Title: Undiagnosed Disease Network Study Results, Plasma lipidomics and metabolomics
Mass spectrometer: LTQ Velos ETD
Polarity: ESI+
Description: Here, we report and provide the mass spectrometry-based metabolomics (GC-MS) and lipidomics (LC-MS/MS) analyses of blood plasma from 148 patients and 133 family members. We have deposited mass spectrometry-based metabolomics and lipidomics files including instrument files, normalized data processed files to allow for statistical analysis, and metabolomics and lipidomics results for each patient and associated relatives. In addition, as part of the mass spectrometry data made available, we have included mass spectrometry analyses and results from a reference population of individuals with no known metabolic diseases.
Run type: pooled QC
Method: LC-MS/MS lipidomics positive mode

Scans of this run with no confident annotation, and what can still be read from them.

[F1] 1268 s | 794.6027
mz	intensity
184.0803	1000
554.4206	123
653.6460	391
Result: Ion formula probably C46H85NO7P+.

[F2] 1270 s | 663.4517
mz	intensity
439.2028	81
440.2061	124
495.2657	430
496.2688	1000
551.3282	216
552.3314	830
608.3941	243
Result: Likely Tris(2,4-di-tert-butylphenyl)phosphate, CC(C)(C)c1ccc(OP(=O)(Oc2ccc(C(C)(C)C)cc2C(C)(C)C)Oc2ccc(C(C)(C)C)cc2C(C)(C)C)c(C(C)(C)C)c1 (C42H63O4P, [M+H]+).

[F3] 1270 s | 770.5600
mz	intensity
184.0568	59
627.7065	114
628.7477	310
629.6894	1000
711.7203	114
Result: Ion formula probably C43H79NO8P+. What was isolated is the M+2 isotope of that ion.

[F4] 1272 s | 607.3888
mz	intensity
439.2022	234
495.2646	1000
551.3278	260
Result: C38H56O4P+; most likely C38H55O4P as [M+H]+. No structure assigned. Class: Organic phosphoric acids and derivatives. Estimated probability 0.88.
Possible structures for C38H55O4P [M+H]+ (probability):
CC(C)(C)c1ccc(OP(=O)(Oc2ccc(C(C)(C)C)cc2C(C)(C)C)Oc2ccc(C(C)(C)C)cc2C(C)(C)C)cc1 (in silico) (0.16)
(2-tert-butylphenyl) bis(2,4-ditert-butylphenyl) phosphate, CC(C)(C)c1ccc(OP(=O)(Oc2ccccc2C(C)(C)C)Oc2ccc(C(C)(C)C)cc2C(C)(C)C)c(C(C)(C)C)c1 (0.04)
not listed (0.80)
Fragment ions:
439.2022: C26H32O4P+
495.2646: C30H40O4P+
551.3278: C34H48O4P+ (C4H8 lost)

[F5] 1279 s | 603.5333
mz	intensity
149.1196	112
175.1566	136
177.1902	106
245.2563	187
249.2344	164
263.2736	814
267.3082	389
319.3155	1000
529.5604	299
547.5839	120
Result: Ion formula probably C39H71O4+.

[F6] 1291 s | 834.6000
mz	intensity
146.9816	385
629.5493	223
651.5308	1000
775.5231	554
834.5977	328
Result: Ion formula probably C46H86NNaO8P+. Class: Glycerophospholipids. Estimated probability 0.59.
Fragment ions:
146.9816: C2H5NaO4P+
629.5493: C41H73O4+
775.5231: C43H77NaO8P+ (C3H9N lost)
834.5977: precursor

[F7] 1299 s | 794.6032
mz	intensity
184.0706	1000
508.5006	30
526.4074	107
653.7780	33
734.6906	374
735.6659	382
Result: Ion formula probably C46H85NO7P+. A better scan would help confirm this.

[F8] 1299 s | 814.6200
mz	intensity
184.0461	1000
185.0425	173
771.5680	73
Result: Ion formula probably C46H87NO8P+. What was isolated is the M+2 isotope of that ion.

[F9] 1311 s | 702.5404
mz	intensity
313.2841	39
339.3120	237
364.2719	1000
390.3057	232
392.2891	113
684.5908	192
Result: Ion formula probably C39H77NO7P+. Class: Glycerophospholipids. Estimated probability 0.83.

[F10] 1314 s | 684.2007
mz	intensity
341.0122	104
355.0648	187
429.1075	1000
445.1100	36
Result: Likely siloxane background ion. A better scan would help confirm this. Estimated probability 0.93.

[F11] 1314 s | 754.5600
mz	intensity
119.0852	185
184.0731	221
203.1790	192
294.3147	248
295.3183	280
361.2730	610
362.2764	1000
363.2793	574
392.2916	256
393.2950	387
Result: By mass alone: 119.0852 C9H11+. No formula scored well. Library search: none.

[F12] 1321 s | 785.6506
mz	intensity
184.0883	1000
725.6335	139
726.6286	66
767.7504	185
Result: Likely the lipid SM 40:2;O2 (C45H89N2O6P, [M+H]+). Estimated probability 0.78.

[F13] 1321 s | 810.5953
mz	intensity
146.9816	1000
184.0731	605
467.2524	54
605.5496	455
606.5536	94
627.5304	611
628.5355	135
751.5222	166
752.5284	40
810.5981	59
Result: Composition C44H86NNaO8P+; not identified further. A better scan would help confirm this. Estimated probability 0.92.
Fragment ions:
146.9816: C2H5NaO4P+
467.2524: C23H41NaO6P+
605.5496: C39H73O4+
627.5304: C39H72NaO4+
751.5222: C41H77NaO8P+ (C3H9N lost)
810.5981: precursor

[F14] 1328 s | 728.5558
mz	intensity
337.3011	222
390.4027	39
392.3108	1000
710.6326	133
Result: Ion formula probably C41H79NO7P+.

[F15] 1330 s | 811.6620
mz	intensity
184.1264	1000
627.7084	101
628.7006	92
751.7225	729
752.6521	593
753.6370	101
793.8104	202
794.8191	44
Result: Composition C47H92N2O6P+; not identified further. A better scan would help confirm this.

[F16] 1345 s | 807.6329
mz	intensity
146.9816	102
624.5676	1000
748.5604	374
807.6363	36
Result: A weak lead: SM 40:2;O2, C45H89N2O6P, [M+Na]+. Estimated probability 0.51.
Fragment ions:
146.9816: C2H5NaO4P+
748.5604: C42H80NNaO6P+ (C3H9N lost)
807.6363: precursor

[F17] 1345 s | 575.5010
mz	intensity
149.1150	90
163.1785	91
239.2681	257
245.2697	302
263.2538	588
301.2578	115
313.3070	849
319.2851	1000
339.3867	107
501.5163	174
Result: Composition C37H67O4+; not identified further. A better scan would help confirm this.

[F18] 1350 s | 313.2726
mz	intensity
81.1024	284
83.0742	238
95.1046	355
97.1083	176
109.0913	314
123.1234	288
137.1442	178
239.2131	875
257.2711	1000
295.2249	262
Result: Composition C19H37O3+; not identified further. A better scan would help confirm this. Much of the strong signal is not assigned to this ion.

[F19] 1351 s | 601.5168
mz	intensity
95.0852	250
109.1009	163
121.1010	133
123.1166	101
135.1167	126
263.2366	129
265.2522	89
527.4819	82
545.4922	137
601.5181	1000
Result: Ion formula probably C39H69O4+. Estimated probability 0.85.
Fragment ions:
95.0852: C7H11+
109.1009: C8H13+
121.1010: C9H13+
123.1166: C9H15+
135.1167: C10H15+
263.2366: C18H31O+
265.2522: C18H33O+
527.4819: C36H63O2+ (C3H6O2 lost)
545.4922: C36H65O3+ (C3H4O lost)
601.5181: precursor

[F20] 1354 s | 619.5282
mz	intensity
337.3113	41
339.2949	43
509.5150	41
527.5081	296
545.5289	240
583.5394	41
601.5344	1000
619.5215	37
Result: Likely inorganic or metal-containing ion. Estimated probability 0.80.

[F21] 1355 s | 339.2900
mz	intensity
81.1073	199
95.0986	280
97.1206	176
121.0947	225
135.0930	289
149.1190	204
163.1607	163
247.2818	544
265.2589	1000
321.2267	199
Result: Ion formula probably C21H39O3+. A better scan would help confirm this. Much of the strong signal is not assigned to this ion.

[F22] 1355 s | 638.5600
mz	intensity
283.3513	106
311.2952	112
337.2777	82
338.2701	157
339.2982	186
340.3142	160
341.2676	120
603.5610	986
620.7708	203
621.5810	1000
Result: Likely inorganic or metal-containing ion. Estimated probability 0.80.

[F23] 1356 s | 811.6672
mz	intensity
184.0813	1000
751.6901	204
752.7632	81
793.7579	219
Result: Ion formula probably C47H92N2O6P+. A better scan would help confirm this.

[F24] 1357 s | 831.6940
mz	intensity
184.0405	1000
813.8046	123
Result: Ion formula probably C47H96N2O7P+. Another ion of the same compound would help confirm this.

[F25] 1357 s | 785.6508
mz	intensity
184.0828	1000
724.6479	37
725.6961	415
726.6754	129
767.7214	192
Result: Likely the lipid SM 40:2;O2 (C45H89N2O6P, [M+H]+). Estimated probability 0.80.
Fragment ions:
184.0828: C8H12N2O3+•

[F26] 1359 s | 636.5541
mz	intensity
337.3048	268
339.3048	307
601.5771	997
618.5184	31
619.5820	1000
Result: Likely inorganic or metal-containing ion. Estimated probability 0.80.

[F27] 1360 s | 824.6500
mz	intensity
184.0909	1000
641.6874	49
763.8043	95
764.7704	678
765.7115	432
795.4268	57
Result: Ion formula probably C48H91NO7P+. Much of the strong signal is not assigned to this ion.

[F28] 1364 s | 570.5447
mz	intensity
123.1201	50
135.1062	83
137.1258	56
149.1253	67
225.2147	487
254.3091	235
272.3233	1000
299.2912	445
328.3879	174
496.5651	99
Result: Ion formula probably C35H72NO4+. A better scan would help confirm this.

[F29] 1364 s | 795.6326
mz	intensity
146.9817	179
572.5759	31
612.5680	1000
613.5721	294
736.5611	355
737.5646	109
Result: C44H89N2NaO6P+; most likely C44H89N2O6P as [M+Na]+. No structure assigned. Estimated probability 0.78.
Fragment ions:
146.9817: C2H5NaO4P+
736.5611: C41H80NNaO6P+ (C3H9N lost)

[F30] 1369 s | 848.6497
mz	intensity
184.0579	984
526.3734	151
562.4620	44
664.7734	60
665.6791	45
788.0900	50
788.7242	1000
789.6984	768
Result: Ion formula probably C50H91NO7P+. A better scan would help confirm this. Much of the strong signal is not assigned to this ion.
